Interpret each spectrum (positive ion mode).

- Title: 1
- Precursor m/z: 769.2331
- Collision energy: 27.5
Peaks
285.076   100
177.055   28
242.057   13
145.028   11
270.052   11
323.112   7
Best ion formula, uncertain: C38H41O17+.
Assigned peaks: m/z 145.028 C9H5O2+ | m/z 177.055 C10H9O3+ | m/z 242.057 C14H10O4+• | m/z 270.052 C15H10O5+• | m/z 285.076 C16H13O5+ | m/z 323.112 C16H19O7+
Structure candidates for C38H40O17 [M+H]+, most likely first: COc1cc(C=CC(=O)OCC2OC(OC3C(c4c(C)cc5oc(-c6ccc(O)cc6)cc(=O)c5c4O)OC(CO)C(O)C3O)C(O)C(O)C2O)ccc1O, p=13% | something else, p=87%

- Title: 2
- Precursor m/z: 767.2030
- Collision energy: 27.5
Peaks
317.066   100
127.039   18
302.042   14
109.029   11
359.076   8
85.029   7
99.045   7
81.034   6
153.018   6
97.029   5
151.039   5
Ion C34H39O20+, likely [M+H]+ of C34H38O20; structure open.
Assigned peaks: m/z 81.034 C5H5O+ | m/z 85.029 C4H5O2+ | m/z 97.029 C5H5O2+ | m/z 99.045 C5H7O2+ | m/z 109.029 C6H5O2+ | m/z 127.039 C6H7O3+ | m/z 151.039 C8H7O3+ | m/z 153.018 C7H5O4+ | m/z 302.042 C15H10O7+• | m/z 317.066 C16H13O7+ | m/z 359.076 C18H15O8+
Structure candidates for C34H38O20 [M+H]+, most likely first: COc1cc(-c2oc3cc(O)cc(O)c3c(=O)c2OC2OC(COC(=O)CC(C)(O)CC(=O)O)C(O)C(O)C2OC2OC(C)C(=O)C(O)C2O)ccc1O (in silico), p=11% | something else, p=89%

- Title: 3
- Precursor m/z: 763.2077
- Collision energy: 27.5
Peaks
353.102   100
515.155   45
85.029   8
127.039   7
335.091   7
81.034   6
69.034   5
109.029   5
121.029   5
Best ion formula, uncertain: C35H39O19+.
Assigned peaks: m/z 69.034 C4H5O+ | m/z 81.034 C5H5O+ | m/z 85.029 C4H5O2+ | m/z 109.029 C6H5O2+ | m/z 121.029 C7H5O2+ | m/z 127.039 C6H7O3+ | m/z 335.091 C20H15O5+ | m/z 353.102 C20H17O6+ | m/z 515.155 C26H27O11+

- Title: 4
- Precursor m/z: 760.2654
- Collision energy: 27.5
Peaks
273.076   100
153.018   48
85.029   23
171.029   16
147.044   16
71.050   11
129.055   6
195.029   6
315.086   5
Tentatively CC1OC(OC2C(Oc3cc(O)c4c(c3)OC(c3ccc(OC5OC(CO)C(O)C(O)C5O)cc3)CC4=O)OC(CO)C(O)C2O)C(O)C(O)C1O or a related isomer (C33H42O19, [M+NH4]+). Likely class: Flavonoids.
Assigned peaks: m/z 71.050 C4H7O+ | m/z 85.029 C4H5O2+ | m/z 129.055 C6H9O3+ | m/z 147.044 C9H7O2+ | m/z 153.018 C7H5O4+ | m/z 171.029 C7H7O5+ | m/z 195.029 C9H7O5+ | m/z 273.076 C15H13O5+ | m/z 315.086 C17H15O6+
Structure candidates for C33H42O19 [M+NH4]+, most likely first: CC1OC(OCC2OC(Oc3cc(O)c4c(c3)OC(c3ccc(OC5OC(CO)C(O)C(O)C5O)cc3)CC4=O)C(O)C(O)C2O)C(O)C(O)C1O, p=9% | CC1OC(OC2C(Oc3cc(O)c4c(c3)OC(c3ccc(OC5OC(CO)C(O)C(O)C5O)cc3)CC4=O)OC(CO)C(O)C2O)C(O)C(O)C1O, p=8% | CC1OC(OC2C(Oc3cc(O)c4c(c3)OC(c3ccc(O)cc3)CC4=O)OC(CO)C(O)C2O)C(O)C(O)C1OC1OC(CO)C(O)C(O)C1O, p=5% | CC1OC(OCC2OC(Oc3cc(O)c4c(c3)OC(c3ccc(O)cc3)CC4=O)C(OC3OC(CO)C(O)C(O)C3O)C(O)C2O)C(O)C(O)C1O (in silico), p=3% | something else, p=75%

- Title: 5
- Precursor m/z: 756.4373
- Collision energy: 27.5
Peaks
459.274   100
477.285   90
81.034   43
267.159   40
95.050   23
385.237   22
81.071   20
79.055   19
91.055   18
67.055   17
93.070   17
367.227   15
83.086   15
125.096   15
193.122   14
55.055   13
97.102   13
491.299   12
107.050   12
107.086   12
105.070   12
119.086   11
Fragments with one fitting formula: 125.096 C8H13O+, 119.086 C9H11+, 107.086 C8H11+, 107.050 C7H7O+, 105.070 C8H9+, 97.102 C7H13+, 95.050 C6H7O+, 93.070 C7H9+, 91.055 C7H7+. No confident formula. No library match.

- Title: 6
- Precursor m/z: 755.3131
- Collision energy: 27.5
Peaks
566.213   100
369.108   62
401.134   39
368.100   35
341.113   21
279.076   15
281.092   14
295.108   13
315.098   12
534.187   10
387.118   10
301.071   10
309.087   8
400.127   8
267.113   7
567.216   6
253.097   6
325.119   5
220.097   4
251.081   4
Formula candidates: C37H47N4O13+, score 0.09. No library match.

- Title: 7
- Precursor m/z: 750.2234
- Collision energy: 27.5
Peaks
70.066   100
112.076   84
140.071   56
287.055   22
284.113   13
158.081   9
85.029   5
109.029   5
Fragments with one fitting formula: 158.081 C7H12NO3+, 140.071 C7H10NO2+, 112.076 C6H10NO+. No confident formula. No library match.

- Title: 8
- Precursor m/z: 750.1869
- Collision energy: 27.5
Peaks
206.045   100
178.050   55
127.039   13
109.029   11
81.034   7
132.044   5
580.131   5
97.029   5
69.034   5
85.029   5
Best ion formula, uncertain: C33H36NO19+.
Assigned peaks: m/z 69.034 C4H5O+ | m/z 81.034 C5H5O+ | m/z 85.029 C4H5O2+ | m/z 97.029 C5H5O2+ | m/z 109.029 C6H5O2+ | m/z 127.039 C6H7O3+ | m/z 132.044 C8H6NO+ | m/z 178.050 C9H8NO3+ | m/z 206.045 C10H8NO4+ | m/z 580.131 C25H26NO15+ (loss of C8H10O4)

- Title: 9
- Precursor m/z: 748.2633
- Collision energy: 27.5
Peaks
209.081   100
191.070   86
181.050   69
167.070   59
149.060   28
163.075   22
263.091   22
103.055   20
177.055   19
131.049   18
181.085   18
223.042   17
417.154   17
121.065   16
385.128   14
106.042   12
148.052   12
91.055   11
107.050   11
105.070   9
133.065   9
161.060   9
Formula candidates: C36H46NO14S+, score 0.55. Under C36H46NO14S+: peaks explained: 417.154 C22H25O8+, 385.128 C21H21O7+, 263.091 C14H15O5+, 223.042 C11H11O3S+, 209.081 C11H13O4+, 191.070 C11H11O3+, 181.085 C10H13O3+, 181.050 C9H9O4+, 177.055 C10H9O3+, 167.070 C9H11O3+, 163.075 C10H11O2+, 161.060 C10H9O2+, 149.060 C9H9O2+, 133.065 C9H9O+, 131.049 C9H7O+, 121.065 C8H9O+, 107.050 C7H7O+, 105.070 C8H9+, 103.055 C8H7+, 91.055 C7H7+. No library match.

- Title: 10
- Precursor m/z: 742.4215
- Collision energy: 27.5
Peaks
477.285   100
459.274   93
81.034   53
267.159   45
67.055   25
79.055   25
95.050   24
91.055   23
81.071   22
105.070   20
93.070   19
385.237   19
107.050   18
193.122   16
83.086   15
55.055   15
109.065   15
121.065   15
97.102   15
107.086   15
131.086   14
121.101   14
Fragments with one fitting formula: 131.086 C10H11+, 121.101 C9H13+, 121.065 C8H9O+, 109.065 C7H9O+, 107.086 C8H11+, 107.050 C7H7O+, 105.070 C8H9+, 97.102 C7H13+, 95.050 C6H7O+, 93.070 C7H9+. No confident formula. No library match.

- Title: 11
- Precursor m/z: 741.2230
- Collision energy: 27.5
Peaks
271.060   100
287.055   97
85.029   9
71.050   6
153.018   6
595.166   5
Best ion formula, uncertain: C33H41O19+. The call may need more than this one scan.
Assigned peaks: m/z 71.050 C4H7O+ | m/z 85.029 C4H5O2+ | m/z 153.018 C7H5O4+ | m/z 271.060 C15H11O5+ | m/z 287.055 C15H11O6+ | m/z 595.166 C27H31O15+ (loss of C6H10O4)

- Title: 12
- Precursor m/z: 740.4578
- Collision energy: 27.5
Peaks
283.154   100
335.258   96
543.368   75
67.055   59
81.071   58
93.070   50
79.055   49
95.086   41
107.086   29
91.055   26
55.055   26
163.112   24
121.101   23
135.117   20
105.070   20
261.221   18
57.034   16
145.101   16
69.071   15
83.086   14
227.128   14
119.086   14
Best ion formula, uncertain: C39H66NO12+.
Assigned peaks: m/z 55.055 C4H7+ | m/z 57.034 C3H5O+ | m/z 67.055 C5H7+ | m/z 69.071 C5H9+ | m/z 79.055 C6H7+ | m/z 81.071 C6H9+ | m/z 83.086 C6H11+ | m/z 91.055 C7H7+ | m/z 93.070 C7H9+ | m/z 95.086 C7H11+ | m/z 105.070 C8H9+ | m/z 107.086 C8H11+ | m/z 119.086 C9H11+ | m/z 121.101 C9H13+ | m/z 135.117 C10H15+ | m/z 145.101 C11H13+ | m/z 163.112 C11H15O+ | m/z 227.128 C12H19O4+ | m/z 261.221 C18H29O+ | m/z 283.154 C15H23O5+ | m/z 335.258 C21H35O3+ | m/z 543.368 C33H51O6+ (loss of C6H15NO6)

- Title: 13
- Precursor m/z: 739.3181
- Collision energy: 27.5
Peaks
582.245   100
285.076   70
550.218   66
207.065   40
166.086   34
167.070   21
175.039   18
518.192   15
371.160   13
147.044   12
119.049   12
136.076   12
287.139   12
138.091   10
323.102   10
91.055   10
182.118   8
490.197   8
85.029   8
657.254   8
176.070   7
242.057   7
Fragments with one fitting formula: 167.070 C9H11O3+, 138.091 C8H12NO+, 136.076 C8H10NO+, 91.055 C7H7+, 85.029 C4H5O2+. No confident formula. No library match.

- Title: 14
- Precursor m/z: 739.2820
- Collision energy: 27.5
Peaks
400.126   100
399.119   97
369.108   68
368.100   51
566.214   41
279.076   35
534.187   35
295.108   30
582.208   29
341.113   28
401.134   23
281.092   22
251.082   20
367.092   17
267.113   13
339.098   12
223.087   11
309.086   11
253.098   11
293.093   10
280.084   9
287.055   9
Formula candidates: C36H43N4O13+, score 0.08. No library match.

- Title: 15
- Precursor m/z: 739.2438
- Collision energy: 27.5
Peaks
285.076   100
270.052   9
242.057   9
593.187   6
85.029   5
Tentatively COc1cc(O)c2c(=O)cc(-c3ccc(OC4OC(COC5OC(C)C(O)C(O)C5O)C(O)C(O)C4OC4OC(C)C(O)C(O)C4O)cc3)oc2c1 or a related isomer (C34H42O18, [M+H]+).
Assigned peaks: m/z 85.029 C4H5O2+ | m/z 285.076 C16H13O5+ | m/z 593.187 C28H33O14+ (loss of C6H10O4)
Structure candidates for C34H42O18 [M+H]+, most likely first: COc1ccc(-c2cc(=O)c3c(O)cc(OC4OC(COC5OC(C)C(O)C(O)C5O)C(O)C(O)C4OC4OC(C)C(O)C(O)C4O)cc3o2)cc1, p=30% | COc1cc(O)c2c(=O)cc(-c3ccc(OC4OC(COC5OC(C)C(O)C(O)C5O)C(O)C(O)C4OC4OC(C)C(O)C(O)C4O)cc3)oc2c1, p=7% | something else, p=63%

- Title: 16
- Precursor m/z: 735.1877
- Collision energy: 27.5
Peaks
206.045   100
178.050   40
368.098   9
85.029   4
Formula candidates: C32H35N2O18+, score 0.27. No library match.

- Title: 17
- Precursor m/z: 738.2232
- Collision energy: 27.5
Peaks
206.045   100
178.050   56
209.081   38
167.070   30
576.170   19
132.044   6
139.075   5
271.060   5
Losses from the precursor: C6H10O5 to 576.170. Formula candidates: C33H40NO18+, score 0.83. Under C33H40NO18+: peaks explained: 271.060 C15H11O5+, 209.081 C11H13O4+, 206.045 C10H8NO4+, 178.050 C9H8NO3+, 167.070 C9H11O3+, 139.075 C8H11O2+. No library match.

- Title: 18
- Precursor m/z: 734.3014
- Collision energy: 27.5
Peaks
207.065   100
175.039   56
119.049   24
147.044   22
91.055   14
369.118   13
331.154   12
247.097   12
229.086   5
Formula candidates: C36H48NO15+, score 0.58. Under C36H48NO15+: main product ions: 369.118 C17H21O9+, 331.154 C19H23O5+, 247.097 C14H15O4+, 229.086 C14H13O3+, 207.065 C11H11O4+, 175.039 C10H7O3+, 147.044 C9H7O2+, 119.049 C8H7O+, 91.055 C7H7+. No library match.

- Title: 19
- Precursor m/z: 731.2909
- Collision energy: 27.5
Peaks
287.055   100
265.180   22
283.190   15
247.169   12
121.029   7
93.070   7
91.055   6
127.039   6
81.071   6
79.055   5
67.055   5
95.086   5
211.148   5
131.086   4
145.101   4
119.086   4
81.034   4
Best ion formula, uncertain: C37H47O15+.
Assigned peaks: m/z 67.055 C5H7+ | m/z 79.055 C6H7+ | m/z 81.034 C5H5O+ | m/z 81.071 C6H9+ | m/z 91.055 C7H7+ | m/z 93.070 C7H9+ | m/z 95.086 C7H11+ | m/z 119.086 C9H11+ | m/z 121.029 C7H5O2+ | m/z 127.039 C6H7O3+ | m/z 131.086 C10H11+ | m/z 145.101 C11H13+ | m/z 211.148 C16H19+ | m/z 247.169 C16H23O2+ | m/z 265.180 C16H25O3+ | m/z 283.190 C16H27O4+ | m/z 287.055 C15H11O6+

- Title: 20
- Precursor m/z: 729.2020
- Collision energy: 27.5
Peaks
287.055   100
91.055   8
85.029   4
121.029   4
Best ion formula, uncertain: C35H37O17+.
Assigned peaks: m/z 85.029 C4H5O2+ | m/z 91.055 C7H7+ | m/z 121.029 C7H5O2+ | m/z 287.055 C15H11O6+

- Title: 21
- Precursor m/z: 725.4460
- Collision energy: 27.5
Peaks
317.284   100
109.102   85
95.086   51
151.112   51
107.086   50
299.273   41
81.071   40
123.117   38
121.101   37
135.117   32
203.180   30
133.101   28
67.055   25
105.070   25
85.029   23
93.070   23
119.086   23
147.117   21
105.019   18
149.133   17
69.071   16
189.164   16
Best ion formula, uncertain: C39H65O12+.
Assigned peaks: m/z 67.055 C5H7+ | m/z 69.071 C5H9+ | m/z 81.071 C6H9+ | m/z 85.029 C4H5O2+ | m/z 93.070 C7H9+ | m/z 95.086 C7H11+ | m/z 105.019 C3H5O4+ | m/z 105.070 C8H9+ | m/z 107.086 C8H11+ | m/z 109.102 C8H13+ | m/z 119.086 C9H11+ | m/z 121.101 C9H13+ | m/z 123.117 C9H15+ | m/z 133.101 C10H13+ | m/z 135.117 C10H15+ | m/z 147.117 C11H15+ | m/z 149.133 C11H17+ | m/z 151.112 C10H15O+ | m/z 189.164 C14H21+ | m/z 203.180 C15H23+ | m/z 299.273 C22H35+ | m/z 317.284 C22H37O+

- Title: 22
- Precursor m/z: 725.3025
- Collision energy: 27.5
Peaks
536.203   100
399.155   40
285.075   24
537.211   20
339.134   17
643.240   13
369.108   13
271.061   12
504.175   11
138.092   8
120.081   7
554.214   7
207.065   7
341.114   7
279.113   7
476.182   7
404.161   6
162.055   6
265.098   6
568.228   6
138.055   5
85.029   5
Fragments with one fitting formula: 138.092 C8H12NO+, 138.055 C7H8NO2+, 120.081 C8H10N+. No confident formula. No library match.

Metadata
Source given for the study: Citrus trifoliata
MS platform: Q Exactive
Title: Reference metabolome of Citrus trifoliata, several tissues, redundant spectra removed
